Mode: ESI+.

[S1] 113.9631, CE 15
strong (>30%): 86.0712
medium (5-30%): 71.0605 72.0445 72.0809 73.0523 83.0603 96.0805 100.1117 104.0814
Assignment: No confident match or formula.

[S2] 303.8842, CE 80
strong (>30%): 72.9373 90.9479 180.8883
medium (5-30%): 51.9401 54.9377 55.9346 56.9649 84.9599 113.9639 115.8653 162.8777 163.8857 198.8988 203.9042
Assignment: Likely inorganic or metal-containing ion. Confidence 0.65.

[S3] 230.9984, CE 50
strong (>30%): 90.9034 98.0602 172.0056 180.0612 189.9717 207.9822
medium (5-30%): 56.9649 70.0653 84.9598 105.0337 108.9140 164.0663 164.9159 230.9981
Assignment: Likely inorganic or metal-containing ion. Confidence 0.80.

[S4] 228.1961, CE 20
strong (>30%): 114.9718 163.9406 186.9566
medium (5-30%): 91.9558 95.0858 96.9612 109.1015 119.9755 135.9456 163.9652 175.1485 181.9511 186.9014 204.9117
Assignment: Likely inorganic or metal-containing ion. Confidence 0.80.

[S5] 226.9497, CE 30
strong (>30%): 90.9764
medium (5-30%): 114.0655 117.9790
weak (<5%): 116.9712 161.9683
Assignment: Likely inorganic or metal-containing ion. Confidence 0.80.

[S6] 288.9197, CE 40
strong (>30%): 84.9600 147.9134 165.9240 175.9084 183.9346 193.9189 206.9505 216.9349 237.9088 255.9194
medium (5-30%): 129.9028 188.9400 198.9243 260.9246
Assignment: Likely metal adduct ion. Confidence 0.57.

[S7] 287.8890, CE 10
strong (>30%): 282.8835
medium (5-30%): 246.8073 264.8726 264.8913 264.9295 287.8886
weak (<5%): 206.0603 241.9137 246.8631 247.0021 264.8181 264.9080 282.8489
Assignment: Likely inorganic or metal-containing ion. Confidence 0.80.

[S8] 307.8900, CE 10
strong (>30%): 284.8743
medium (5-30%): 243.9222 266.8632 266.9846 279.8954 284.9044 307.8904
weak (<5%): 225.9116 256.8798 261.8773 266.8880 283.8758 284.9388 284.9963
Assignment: Likely inorganic or metal-containing ion. Confidence 0.65.

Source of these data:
Study organism: Homo sapiens
Study: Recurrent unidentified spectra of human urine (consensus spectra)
